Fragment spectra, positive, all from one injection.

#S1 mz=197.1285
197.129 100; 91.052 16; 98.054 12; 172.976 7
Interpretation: Ion formula probably C10H17N2O2+. tR 8.1 min.

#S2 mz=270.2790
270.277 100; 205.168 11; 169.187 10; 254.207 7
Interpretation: Ion formula probably C17H36NO+. A better scan would help confirm this. tR 8.3 min.

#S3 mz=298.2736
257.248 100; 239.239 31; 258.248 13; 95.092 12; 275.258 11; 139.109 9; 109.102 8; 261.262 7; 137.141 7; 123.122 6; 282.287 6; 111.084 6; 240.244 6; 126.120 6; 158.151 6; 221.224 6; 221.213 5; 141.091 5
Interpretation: Composition C18H36NO2+; not identified further. A better scan would help confirm this. tR 7.7 min.
Assigned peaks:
  109.102 C8H13+ (C10H23NO2 lost)
  141.091 C8H13O2+ (C10H23N lost)
  221.224 C16H29+ (C2H7NO2 lost)
  239.239 C16H31O+ (C2H5NO lost)
  257.248 C16H33O2+ (C2H3N lost)

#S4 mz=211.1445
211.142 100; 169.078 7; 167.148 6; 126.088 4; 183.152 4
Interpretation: Ion formula probably C11H19N2O2+. tR 8.1 min.

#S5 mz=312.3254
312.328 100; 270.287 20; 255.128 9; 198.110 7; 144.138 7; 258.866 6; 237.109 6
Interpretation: Ion formula probably C20H42NO+. A better scan would help confirm this. tR 8.4 min.

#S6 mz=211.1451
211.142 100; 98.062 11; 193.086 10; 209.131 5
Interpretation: Ion formula probably C11H19N2O2+. A better scan would help confirm this. tR 7.9 min.

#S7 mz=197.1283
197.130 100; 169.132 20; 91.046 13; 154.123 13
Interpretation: Ion formula probably C10H17N2O2+. tR 8.2 min.
Assigned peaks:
  154.123 C9H16NO+ (HNCO lost)
  169.132 C9H17N2O+ (CO lost)
  197.130 C10H17N2O2+ precursor

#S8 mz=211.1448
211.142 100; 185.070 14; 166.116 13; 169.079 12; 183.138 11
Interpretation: Ion formula probably C11H19N2O2+. A better scan would help confirm this. tR 7.5 min.

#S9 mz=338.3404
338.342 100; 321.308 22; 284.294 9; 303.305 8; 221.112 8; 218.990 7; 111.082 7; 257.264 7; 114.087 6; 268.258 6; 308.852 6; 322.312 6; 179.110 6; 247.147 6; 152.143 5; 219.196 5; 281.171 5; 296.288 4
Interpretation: Ion formula probably C22H44NO+. A better scan would help confirm this. tR 8.6 min.

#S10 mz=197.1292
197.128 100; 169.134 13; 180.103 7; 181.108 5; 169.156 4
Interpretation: Ion formula probably C10H17N2O2+. tR 7.8 min.
Structure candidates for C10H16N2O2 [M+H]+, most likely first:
  CC1(C)NC(=O)C2(C)CCCN2C1=O: 0.14
  not listed: 0.86
Assigned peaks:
  169.134 C9H17N2O+ (CO lost)
  180.103 C10H14NO2+ (NH3 lost)
  197.128 C10H17N2O2+ precursor

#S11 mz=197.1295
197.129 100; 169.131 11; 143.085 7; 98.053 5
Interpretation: Ion formula probably C10H17N2O2+. A better scan would help confirm this. tR 7.6 min.

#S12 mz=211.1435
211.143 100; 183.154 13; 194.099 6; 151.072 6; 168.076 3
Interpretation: Ion formula probably C11H19N2O2+. tR 8.4 min.

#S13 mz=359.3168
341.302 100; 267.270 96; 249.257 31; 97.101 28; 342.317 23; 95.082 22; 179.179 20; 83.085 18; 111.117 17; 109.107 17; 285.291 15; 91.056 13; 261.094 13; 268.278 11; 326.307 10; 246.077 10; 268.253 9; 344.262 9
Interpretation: A weak lead: MG 18:0, C21H42O4, [M+H]+. tR 7.8 min.
Assigned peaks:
  83.085 C6H11+
  91.056 C7H7+
  97.101 C7H13+
  111.117 C8H15+
  179.179 C13H23+ (C8H20O4 lost)
  249.257 C18H33+ (C3H10O4 lost)
  267.270 C18H35O+ (C3H8O3 lost)
  341.302 C21H41O3+ (H2O lost)

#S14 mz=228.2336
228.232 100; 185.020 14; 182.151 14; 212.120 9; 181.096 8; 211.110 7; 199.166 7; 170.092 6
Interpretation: Ion formula probably C14H30NO+. A better scan would help confirm this. tR 7.3 min.

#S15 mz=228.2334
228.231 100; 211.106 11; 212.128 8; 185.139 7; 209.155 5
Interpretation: Ion formula probably C14H30NO+. A better scan would help confirm this. tR 7.3 min.

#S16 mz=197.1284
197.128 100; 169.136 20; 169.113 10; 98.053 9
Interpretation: Ion formula probably C10H17N2O2+. A better scan would help confirm this. tR 8.4 min.

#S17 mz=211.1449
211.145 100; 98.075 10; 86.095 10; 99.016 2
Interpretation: Composition C11H19N2O2+; not identified further. A better scan would help confirm this. tR 7.9 min.

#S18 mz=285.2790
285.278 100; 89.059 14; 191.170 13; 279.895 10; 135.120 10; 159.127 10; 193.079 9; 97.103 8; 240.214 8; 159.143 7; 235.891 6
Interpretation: Tentatively stearic acid, CCCCCCCCCCCCCCCCCC(=O)O or a related isomer (C18H36O2, [M+H]+). tR 8.2 min.

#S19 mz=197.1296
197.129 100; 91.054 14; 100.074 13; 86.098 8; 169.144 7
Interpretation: Ion formula probably C10H17N2O2+. A better scan would help confirm this. tR 8.0 min.

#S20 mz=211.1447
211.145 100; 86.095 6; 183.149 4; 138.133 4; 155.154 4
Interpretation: Likely formula C11H18N2O2 ([M+H]+, ion C11H19N2O2+). Likely class: Carboxylic acids and derivatives. tR 8.4 min.
Structure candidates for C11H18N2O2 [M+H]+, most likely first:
  Cyclo(proline-leucine), CC(C)CC1NC(=O)C2CCCN2C1=O: 0.36
  not listed: 0.64
Assigned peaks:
  86.095 C5H12N+ (C6H7NO2 lost)
  155.154 C9H19N2+ (C2O2 lost)
  183.149 C10H19N2O+ (CO lost)
  211.145 C11H19N2O2+ precursor

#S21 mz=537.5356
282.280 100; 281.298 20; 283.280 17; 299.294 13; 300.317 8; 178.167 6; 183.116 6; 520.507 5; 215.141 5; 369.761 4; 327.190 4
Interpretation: Tentatively N-[2-(hexadecanoylamino)ethyl]hexadecanamide, CCCCCCCCCCCCCCCC(=O)NCCNC(=O)CCCCCCCCCCCCCCC or a related isomer (C34H68N2O2, [M+H]+). Likely class: Fatty Acyls. tR 8.4 min.
Structure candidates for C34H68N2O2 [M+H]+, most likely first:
  N-[2-(hexadecanoylamino)ethyl]hexadecanamide, CCCCCCCCCCCCCCCC(=O)NCCNC(=O)CCCCCCCCCCCCCCC: 0.62
  2-hexyl-N-[2-(2-hexyldecanoylamino)ethyl]decanamide, CCCCCCCCC(CCCCCC)C(=O)NCCNC(=O)C(CCCCCC)CCCCCCCC: 0.03
  not listed: 0.35
Assigned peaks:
  281.298 C18H37N2+
  282.280 C18H36NO+
  299.294 C19H39O2+
  520.507 C34H66NO2+ (NH3 lost)

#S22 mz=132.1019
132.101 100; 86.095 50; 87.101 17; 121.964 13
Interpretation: Likely formula C6H13NO2 ([M+H]+, ion C6H14NO2+). Likely class: Carboxylic acids and derivatives. tR 7.5 min.
Structure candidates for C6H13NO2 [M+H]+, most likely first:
  Leucine, CC(C)CC(N)C(=O)O: 0.14
  Isoleucine, CCC(C)C(N)C(=O)O: 0.08
  not listed: 0.78
Assigned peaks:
  86.095 C5H12N+ (CH2O2 lost)
  132.101 C6H14NO2+ precursor

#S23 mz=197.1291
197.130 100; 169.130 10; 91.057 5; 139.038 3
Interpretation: Ion formula probably C10H17N2O2+. A better scan would help confirm this. tR 8.1 min.

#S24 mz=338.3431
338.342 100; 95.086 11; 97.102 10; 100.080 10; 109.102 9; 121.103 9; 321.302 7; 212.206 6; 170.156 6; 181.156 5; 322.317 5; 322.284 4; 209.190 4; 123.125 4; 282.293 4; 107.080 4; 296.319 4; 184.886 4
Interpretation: Composition C22H44NO+; not identified further. A better scan would help confirm this. tR 8.5 min.

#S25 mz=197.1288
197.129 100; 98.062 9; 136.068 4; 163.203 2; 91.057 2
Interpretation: Ion formula probably C10H17N2O2+. A better scan would help confirm this. tR 7.6 min.

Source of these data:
Organism: Staphylococcus epidermidis
Instrument: maXis
Study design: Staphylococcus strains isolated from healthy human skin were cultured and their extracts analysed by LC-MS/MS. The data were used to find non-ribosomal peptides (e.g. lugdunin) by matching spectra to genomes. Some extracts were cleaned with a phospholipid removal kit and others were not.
Sample metadata: extract: methanol; medium: Tryptic Soy Broth; setting: healthy human skin isolate; material: bacterial culture supernatant extract
Dataset: Staphylococcus healthy skin isolates
